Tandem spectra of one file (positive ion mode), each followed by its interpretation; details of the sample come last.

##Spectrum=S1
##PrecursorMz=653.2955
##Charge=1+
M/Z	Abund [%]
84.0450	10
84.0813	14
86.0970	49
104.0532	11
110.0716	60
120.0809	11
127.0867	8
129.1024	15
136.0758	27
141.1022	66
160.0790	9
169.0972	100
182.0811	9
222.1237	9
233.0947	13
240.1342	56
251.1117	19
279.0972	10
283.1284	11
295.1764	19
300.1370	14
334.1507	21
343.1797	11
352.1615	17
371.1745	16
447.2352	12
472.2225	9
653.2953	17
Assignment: Best ion formula, uncertain: C29H45N6O9S+. RT = 3.6 min.
Annotated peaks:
- 653.2953 precursor
- 279.0972 C13H15N2O5+
- 240.1342 C11H18N3O3+
- 222.1237 C11H16N3O2+
- 182.0811 C9H12NO3+
- 169.0972 C8H13N2O2+
- 160.0790 C7H14NOS+
- 141.1022 C7H13N2O+
- 136.0758 C8H10NO+
- 127.0867 C6H11N2O+
- 110.0716 C5H8N3+
- 104.0532 C4H10NS+
- 86.0970 C5H12N+
- 84.0813 C5H10N+
- 84.0450 C4H6NO+

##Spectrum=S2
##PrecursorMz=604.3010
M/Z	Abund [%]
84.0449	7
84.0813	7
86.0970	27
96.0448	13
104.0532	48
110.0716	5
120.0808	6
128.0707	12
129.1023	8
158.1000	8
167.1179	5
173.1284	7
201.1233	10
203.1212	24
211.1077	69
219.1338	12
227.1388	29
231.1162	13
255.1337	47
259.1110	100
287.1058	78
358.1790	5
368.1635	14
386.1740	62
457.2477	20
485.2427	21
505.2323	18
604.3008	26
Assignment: By mass alone: 173.1284 C8H17N2O2+, 167.1179 C9H15N2O+, 128.0707 C6H10NO2+, 96.0448 C5H6NO+, 86.0970 C5H12N+, 84.0813 C5H10N+, 84.0449 C4H6NO+. Often a marker: 86.0970 (leucine or isoleucine immonium); isomers are possible. No confident formula. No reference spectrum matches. RT = 3.7 min

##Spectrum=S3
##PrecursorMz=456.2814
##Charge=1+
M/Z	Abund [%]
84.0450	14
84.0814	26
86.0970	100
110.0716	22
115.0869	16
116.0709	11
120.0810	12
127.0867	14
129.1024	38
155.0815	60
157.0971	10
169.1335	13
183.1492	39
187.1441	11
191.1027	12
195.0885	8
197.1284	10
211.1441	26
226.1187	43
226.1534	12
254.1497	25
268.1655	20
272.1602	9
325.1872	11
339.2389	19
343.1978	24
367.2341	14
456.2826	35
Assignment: Best ion formula, uncertain: C21H38N5O6+. The call may need more than this one scan. RT = 3.5 min.
Annotated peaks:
- 456.2826 precursor
- 367.2341 C18H31N4O4+
- 343.1978 C15H27N4O5+
- 339.2389 C17H31N4O3+
- 325.1872 C15H25N4O4+
- 272.1602 C12H22N3O4+
- 268.1655 C13H22N3O3+
- 254.1497 C12H20N3O3+
- 226.1187 C10H16N3O3+
- 211.1441 C11H19N2O2+
- 197.1284 C10H17N2O2+
- 195.0885 C8H11N4O2+
- 191.1027 C7H15N2O4+
- 187.1441 C9H19N2O2+
- 183.1492 C10H19N2O+
- 169.1335 C9H17N2O+
- 157.0971 C7H13N2O2+
- 155.0815 C7H11N2O2+
- 127.0867 C6H11N2O+
- 116.0709 C5H10NO2+
- 115.0869 C5H11N2O+
- 110.0716 C5H8N3+
- 86.0970 C5H12N+
- 84.0814 C5H10N+
- 84.0450 C4H6NO+

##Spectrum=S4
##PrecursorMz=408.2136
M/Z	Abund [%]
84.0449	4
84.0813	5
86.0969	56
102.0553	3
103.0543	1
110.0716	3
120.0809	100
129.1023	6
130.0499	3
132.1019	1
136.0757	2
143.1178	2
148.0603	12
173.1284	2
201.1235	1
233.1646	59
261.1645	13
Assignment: C20H30N3O6+; most likely C20H29N3O6 as [M+H]+. No structure assigned. RT = 3.5 min.
Annotated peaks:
- 233.1646 C14H21N2O+
- 148.0603 C5H10NO4+
- 86.0969 C5H12N+
- 84.0813 C5H10N+
- 84.0449 C4H6NO+
Ranked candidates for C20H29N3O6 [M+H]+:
- Leu-Phe-Glu, CC(C)CC(N)C(=O)NC(Cc1ccccc1)C(=O)NC(CCC(=O)O)C(=O)O 28%
- Ile-Phe-Glu, CCC(C)C(N)C(=O)NC(Cc1ccccc1)C(=O)NC(CCC(=O)O)C(=O)O 17%
- something else 55%

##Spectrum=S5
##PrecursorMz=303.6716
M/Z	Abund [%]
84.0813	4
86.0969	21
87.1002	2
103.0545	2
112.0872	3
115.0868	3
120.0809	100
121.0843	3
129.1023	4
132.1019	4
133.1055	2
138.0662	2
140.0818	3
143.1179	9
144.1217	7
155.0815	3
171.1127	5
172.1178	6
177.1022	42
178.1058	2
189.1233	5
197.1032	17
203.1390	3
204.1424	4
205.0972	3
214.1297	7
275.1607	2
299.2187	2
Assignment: By mass alone: 86.0969 C5H12N+. Often a marker: 86.0969 (leucine or isoleucine immonium); isomers are possible. No confident formula. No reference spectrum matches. RT = 3.3 min

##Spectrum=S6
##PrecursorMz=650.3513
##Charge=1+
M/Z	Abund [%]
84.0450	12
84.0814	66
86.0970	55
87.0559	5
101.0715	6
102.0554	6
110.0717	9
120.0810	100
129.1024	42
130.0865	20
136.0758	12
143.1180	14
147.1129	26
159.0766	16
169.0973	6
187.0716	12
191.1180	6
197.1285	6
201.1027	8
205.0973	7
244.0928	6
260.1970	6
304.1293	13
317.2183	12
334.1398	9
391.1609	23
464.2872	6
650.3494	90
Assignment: Best ion formula, uncertain: C30H48N7O9+. RT = 3.7 min.
Annotated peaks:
- 650.3494 precursor
- 334.1398 C16H20N3O5+
- 317.2183 C14H29N4O4+
- 304.1293 C15H18N3O4+
- 260.1970 C12H26N3O3+
- 244.0928 C9H14N3O5+
- 205.0973 C11H13N2O2+
- 201.1027 C12H13N2O+
- 197.1285 C10H17N2O2+
- 191.1180 C11H15N2O+
- 187.0716 C7H11N2O4+
- 169.0973 C8H13N2O2+
- 159.0766 C6H11N2O3+
- 147.1129 C6H15N2O2+
- 143.1180 C7H15N2O+
- 136.0758 C8H10NO+
- 130.0865 C6H12NO2+
- 110.0717 C5H8N3+
- 102.0554 C4H8NO2+
- 101.0715 C4H9N2O+
- 87.0559 C3H7N2O+
- 86.0970 C5H12N+
- 84.0814 C5H10N+
- 84.0450 C4H6NO+

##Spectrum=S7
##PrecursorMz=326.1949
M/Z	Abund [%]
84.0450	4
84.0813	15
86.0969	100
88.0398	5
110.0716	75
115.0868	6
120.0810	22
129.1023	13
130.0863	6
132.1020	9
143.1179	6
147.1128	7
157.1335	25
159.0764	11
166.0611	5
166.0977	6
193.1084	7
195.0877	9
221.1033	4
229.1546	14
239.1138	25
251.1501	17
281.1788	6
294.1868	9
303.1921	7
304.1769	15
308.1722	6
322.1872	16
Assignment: By mass alone: 166.0977 C8H12N3O+, 157.1335 C8H17N2O+, 147.1128 C6H15N2O2+, 143.1179 C7H15N2O+, 132.1020 C6H14NO2+, 130.0863 C6H12NO2+, 115.0868 C5H11N2O+, 110.0716 C5H8N3+, 86.0969 C5H12N+, 84.0813 C5H10N+. Often a marker: 110.0716 (histidine immonium), 86.0969 (leucine or isoleucine immonium); isomers are possible. No confident formula. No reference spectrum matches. RT = 3.5 min

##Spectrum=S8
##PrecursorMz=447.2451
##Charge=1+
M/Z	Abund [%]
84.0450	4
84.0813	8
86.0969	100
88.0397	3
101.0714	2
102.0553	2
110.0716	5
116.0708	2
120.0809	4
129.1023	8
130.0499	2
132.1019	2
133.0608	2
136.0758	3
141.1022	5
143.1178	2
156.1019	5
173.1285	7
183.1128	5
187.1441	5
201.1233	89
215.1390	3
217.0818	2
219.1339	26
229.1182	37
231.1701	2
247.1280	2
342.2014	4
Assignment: [M+H]+ of C19H34N4O8; a weak lead is Asp-Leu-Leu-Ser, CC(C)CC(NC(=O)C(N)CC(=O)O)C(=O)NC(CC(C)C)C(=O)NC(CO)C(=O)O or something close to it. RT = 3.4 min.
Annotated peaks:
- 229.1182 C10H17N2O4+
- 219.1339 C9H19N2O4+
- 201.1233 C9H17N2O3+
- 187.1441 C9H19N2O2+
- 183.1128 C9H15N2O2+
- 173.1285 C8H17N2O2+
- 156.1019 C8H14NO2+
- 141.1022 C7H13N2O+
- 110.0716 C5H8N3+
- 86.0969 C5H12N+
- 84.0813 C5H10N+
- 84.0450 C4H6NO+

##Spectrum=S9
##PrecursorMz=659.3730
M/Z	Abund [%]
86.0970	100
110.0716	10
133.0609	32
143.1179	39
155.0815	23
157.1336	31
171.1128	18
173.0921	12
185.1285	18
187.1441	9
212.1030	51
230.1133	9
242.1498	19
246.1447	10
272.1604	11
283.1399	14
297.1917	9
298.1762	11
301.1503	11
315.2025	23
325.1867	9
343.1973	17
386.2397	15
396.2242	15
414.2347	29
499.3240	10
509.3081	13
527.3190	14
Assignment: Best ion formula, uncertain: C28H51N8O10+. RT = 3.5 min.
Annotated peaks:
- 527.3190 C24H43N6O7+
- 315.2025 C14H27N4O4+
- 298.1762 C14H24N3O4+
- 272.1604 C12H22N3O4+
- 246.1447 C10H20N3O4+
- 242.1498 C11H20N3O3+
- 230.1133 C9H16N3O4+
- 212.1030 C9H14N3O3+
- 187.1441 C9H19N2O2+
- 185.1285 C9H17N2O2+
- 173.0921 C7H13N2O3+
- 171.1128 C8H15N2O2+
- 157.1336 C8H17N2O+
- 155.0815 C7H11N2O2+
- 143.1179 C7H15N2O+
- 133.0609 C4H9N2O3+
- 110.0716 C5H8N3+
- 86.0970 C5H12N+

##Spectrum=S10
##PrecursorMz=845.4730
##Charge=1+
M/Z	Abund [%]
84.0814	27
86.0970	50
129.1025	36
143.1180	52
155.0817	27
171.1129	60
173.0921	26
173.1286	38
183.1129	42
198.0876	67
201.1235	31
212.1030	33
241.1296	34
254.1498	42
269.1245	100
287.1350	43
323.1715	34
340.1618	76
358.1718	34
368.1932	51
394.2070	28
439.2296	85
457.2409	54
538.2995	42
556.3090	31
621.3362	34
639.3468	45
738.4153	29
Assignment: By mass alone: 173.1286 C8H17N2O2+, 173.0921 C7H13N2O3+, 171.1129 C8H15N2O2+, 155.0817 C7H11N2O2+, 143.1180 C7H15N2O+, 86.0970 C5H12N+, 84.0814 C5H10N+. Often a marker: 86.0970 (leucine or isoleucine immonium), 84.0814 (lysine or pipecolate immonium); isomers are possible. No confident formula. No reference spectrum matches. RT = 3.4 min

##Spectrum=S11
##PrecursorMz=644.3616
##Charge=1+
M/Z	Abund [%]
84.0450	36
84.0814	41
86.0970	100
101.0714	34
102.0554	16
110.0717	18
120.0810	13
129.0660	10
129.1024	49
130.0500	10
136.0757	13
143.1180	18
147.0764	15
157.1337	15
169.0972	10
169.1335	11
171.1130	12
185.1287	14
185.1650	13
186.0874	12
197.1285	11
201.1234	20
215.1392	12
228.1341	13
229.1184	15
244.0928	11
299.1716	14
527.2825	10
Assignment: By mass alone: 171.1130 C8H15N2O2+, 169.1335 C9H17N2O+, 169.0972 C8H13N2O2+, 157.1337 C8H17N2O+, 147.0764 C5H11N2O3+, 143.1180 C7H15N2O+, 136.0757 C8H10NO+, 130.0500 C5H8NO3+, 129.0660 C5H9N2O2+, 110.0717 C5H8N3+, 102.0554 C4H8NO2+, 101.0714 C4H9N2O+, 86.0970 C5H12N+, 84.0814 C5H10N+, 84.0450 C4H6NO+. Often a marker: 110.0717 (histidine immonium), 86.0970 (leucine or isoleucine immonium), 84.0814 (lysine or pipecolate immonium); isomers are possible. No confident formula. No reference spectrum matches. RT = 3.5 min

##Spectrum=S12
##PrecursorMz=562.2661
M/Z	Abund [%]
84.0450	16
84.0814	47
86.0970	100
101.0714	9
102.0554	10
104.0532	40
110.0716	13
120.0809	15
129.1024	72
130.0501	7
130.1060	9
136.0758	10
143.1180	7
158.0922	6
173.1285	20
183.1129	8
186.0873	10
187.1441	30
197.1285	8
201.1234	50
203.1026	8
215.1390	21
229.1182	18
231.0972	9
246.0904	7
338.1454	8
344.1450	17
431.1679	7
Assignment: By mass alone: 173.1285 C8H17N2O2+, 158.0922 C6H12N3O2+, 143.1180 C7H15N2O+, 136.0758 C8H10NO+, 130.0501 C5H8NO3+, 110.0716 C5H8N3+, 102.0554 C4H8NO2+, 101.0714 C4H9N2O+, 86.0970 C5H12N+, 84.0814 C5H10N+, 84.0450 C4H6NO+. Often a marker: 86.0970 (leucine or isoleucine immonium), 84.0814 (lysine or pipecolate immonium), 84.0450 (glutamate or glutamine fragment); isomers are possible. No confident formula. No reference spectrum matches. RT = 3.7 min

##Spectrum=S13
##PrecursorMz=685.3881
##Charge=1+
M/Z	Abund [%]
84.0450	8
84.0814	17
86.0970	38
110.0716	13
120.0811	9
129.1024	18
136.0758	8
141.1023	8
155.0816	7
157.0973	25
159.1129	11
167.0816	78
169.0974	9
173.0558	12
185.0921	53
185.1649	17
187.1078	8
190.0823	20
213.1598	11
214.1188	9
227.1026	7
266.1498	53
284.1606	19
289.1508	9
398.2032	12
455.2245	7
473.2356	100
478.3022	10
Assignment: By mass alone: 173.0558 C6H9N2O4+, 169.0974 C8H13N2O2+, 167.0816 C8H11N2O2+, 159.1129 C7H15N2O2+, 157.0973 C7H13N2O2+, 155.0816 C7H11N2O2+, 141.1023 C7H13N2O+, 136.0758 C8H10NO+, 110.0716 C5H8N3+, 86.0970 C5H12N+, 84.0814 C5H10N+, 84.0450 C4H6NO+. Often a marker: 86.0970 (leucine or isoleucine immonium), 84.0814 (lysine or pipecolate immonium); isomers are possible. No confident formula. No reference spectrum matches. RT = 3.5 min

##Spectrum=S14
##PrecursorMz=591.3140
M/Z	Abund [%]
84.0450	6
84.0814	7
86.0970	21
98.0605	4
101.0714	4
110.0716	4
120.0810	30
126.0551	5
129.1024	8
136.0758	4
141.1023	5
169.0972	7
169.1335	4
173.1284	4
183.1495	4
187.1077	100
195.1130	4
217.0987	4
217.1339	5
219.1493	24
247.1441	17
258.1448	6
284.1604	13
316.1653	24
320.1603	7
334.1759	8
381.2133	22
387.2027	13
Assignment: By mass alone: 169.0972 C8H13N2O2+, 141.1023 C7H13N2O+, 126.0551 C6H8NO2+, 86.0970 C5H12N+, 84.0814 C5H10N+, 84.0450 C4H6NO+. Often a marker: 86.0970 (leucine or isoleucine immonium); isomers are possible. No confident formula. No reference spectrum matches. RT = 3.6 min

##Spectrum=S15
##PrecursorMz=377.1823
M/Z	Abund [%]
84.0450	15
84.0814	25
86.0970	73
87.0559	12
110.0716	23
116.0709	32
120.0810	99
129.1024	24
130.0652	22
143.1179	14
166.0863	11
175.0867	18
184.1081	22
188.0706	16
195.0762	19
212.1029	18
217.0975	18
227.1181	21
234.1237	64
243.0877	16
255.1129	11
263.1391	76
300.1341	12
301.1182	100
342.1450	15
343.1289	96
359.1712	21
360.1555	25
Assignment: [M+H]+ of C18H24N4O5; a weak lead is Asn-Pro-Phe, NC(=O)CC(N)C(=O)N1CCCC1C(=O)NC(Cc1ccccc1)C(=O)O or something close to it. RT = 3.4 min.
Annotated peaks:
- 360.1555 C18H22N3O5+
- 359.1712 C18H23N4O4+
- 342.1450 C18H20N3O4+
- 301.1182 C16H17N2O4+
- 300.1341 C16H18N3O3+
- 263.1391 C14H19N2O3+
- 255.1129 C15H15N2O2+
- 243.0877 C12H11N4O2+
- 234.1237 C12H16N3O2+
- 227.1181 C14H15N2O+
- 217.0975 C12H13N2O2+
- 212.1029 C9H14N3O3+
- 195.0762 C9H11N2O3+
- 188.0706 C11H10NO2+
- 184.1081 C8H14N3O2+
- 175.0867 C10H11N2O+
- 166.0863 C9H12NO2+
- 143.1179 C7H15N2O+
- 130.0652 C9H8N+
- 116.0709 C5H10NO2+
- 110.0716 C5H8N3+
- 87.0559 C3H7N2O+
- 86.0970 C5H12N+
- 84.0814 C5H10N+
- 84.0450 C4H6NO+
Ranked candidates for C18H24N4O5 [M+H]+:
- Asn-Pro-Phe, NC(=O)CC(N)C(=O)N1CCCC1C(=O)NC(Cc1ccccc1)C(=O)O 56%
- something else 44%

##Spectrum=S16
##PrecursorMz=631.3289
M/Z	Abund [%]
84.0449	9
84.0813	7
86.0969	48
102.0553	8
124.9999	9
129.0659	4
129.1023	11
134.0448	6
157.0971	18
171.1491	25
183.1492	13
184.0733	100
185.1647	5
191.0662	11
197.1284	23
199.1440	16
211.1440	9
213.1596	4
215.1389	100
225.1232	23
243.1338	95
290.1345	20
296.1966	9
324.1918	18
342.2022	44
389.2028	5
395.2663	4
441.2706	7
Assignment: By mass alone: 157.0971 C7H13N2O2+, 102.0553 C4H8NO2+, 86.0969 C5H12N+, 84.0813 C5H10N+, 84.0449 C4H6NO+. No confident formula. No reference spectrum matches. RT = 3.6 min

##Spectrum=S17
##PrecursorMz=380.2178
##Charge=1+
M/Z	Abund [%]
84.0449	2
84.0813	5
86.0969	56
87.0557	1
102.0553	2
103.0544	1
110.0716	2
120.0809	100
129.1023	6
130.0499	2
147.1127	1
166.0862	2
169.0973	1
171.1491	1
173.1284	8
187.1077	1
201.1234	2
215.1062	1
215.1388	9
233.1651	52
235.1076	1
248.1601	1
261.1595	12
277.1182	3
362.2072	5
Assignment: C19H30N3O5+; most likely C19H29N3O5 as [M+H]+. No structure assigned. RT = 3.6 min.
Annotated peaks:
- 362.2072 C19H28N3O4+
- 261.1595 C15H21N2O2+
- 233.1651 C14H21N2O+
- 215.1388 C10H19N2O3+
- 173.1284 C8H17N2O2+
- 86.0969 C5H12N+
- 84.0813 C5H10N+
Ranked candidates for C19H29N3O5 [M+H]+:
- Leu-Phe-Thr, CC(C)CC(N)C(=O)NC(Cc1ccccc1)C(=O)NC(C(=O)O)C(C)O 23%
- something else 77%

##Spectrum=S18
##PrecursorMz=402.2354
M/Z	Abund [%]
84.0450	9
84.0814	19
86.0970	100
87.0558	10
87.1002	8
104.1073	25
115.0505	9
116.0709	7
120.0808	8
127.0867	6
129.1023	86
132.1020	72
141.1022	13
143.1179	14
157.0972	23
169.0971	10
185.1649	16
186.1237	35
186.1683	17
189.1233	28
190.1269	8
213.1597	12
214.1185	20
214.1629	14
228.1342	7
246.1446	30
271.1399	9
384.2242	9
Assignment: C17H32N5O6+; most likely C17H31N5O6 as [M+H]+. No structure assigned. RT = 3.4 min.
Annotated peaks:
- 384.2242 C17H30N5O5+
- 271.1399 C11H19N4O4+
- 246.1446 C10H20N3O4+
- 228.1342 C10H18N3O3+
- 214.1185 C9H16N3O3+
- 213.1597 C11H21N2O2+
- 189.1233 C8H17N2O3+
- 186.1237 C8H16N3O2+
- 185.1649 C10H21N2O+
- 169.0971 C8H13N2O2+
- 157.0972 C7H13N2O2+
- 143.1179 C7H15N2O+
- 141.1022 C7H13N2O+
- 132.1020 C6H14NO2+
- 127.0867 C6H11N2O+
- 116.0709 C5H10NO2+
- 115.0505 C4H7N2O2+
- 104.1073 C5H14NO+
- 87.0558 C3H7N2O+
- 86.0970 C5H12N+
- 84.0814 C5H10N+
- 84.0450 C4H6NO+

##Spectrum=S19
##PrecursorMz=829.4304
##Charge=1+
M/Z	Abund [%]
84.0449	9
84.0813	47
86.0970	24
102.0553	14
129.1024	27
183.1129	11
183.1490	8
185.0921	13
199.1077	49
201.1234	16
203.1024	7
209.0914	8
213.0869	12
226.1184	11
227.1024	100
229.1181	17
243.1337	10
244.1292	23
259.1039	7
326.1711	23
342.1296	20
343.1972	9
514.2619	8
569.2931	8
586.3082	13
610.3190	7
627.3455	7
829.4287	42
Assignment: By mass alone: 102.0553 C4H8NO2+, 86.0970 C5H12N+, 84.0813 C5H10N+, 84.0449 C4H6NO+. Often a marker: 86.0970 (leucine or isoleucine immonium), 84.0813 (lysine or pipecolate immonium); isomers are possible. No confident formula. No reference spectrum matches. RT = 3.7 min

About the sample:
Study organism: Lingulodinium
Mass spectrometer: Q Exactive
Study design: Environmental metabolomics of seawater dissolved organic matter and sea spray aerosol collected during a spring dinoflagellate red tide at a coastal pier. Samples were taken on successive days to follow changes over the bloom.
Preparation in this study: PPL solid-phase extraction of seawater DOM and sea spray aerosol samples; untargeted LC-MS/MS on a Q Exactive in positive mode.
Sample metadata: method: positive mode; setting: coastal pier, red tide bloom; material: seawater dissolved organic matter (PPL extracted)
Project: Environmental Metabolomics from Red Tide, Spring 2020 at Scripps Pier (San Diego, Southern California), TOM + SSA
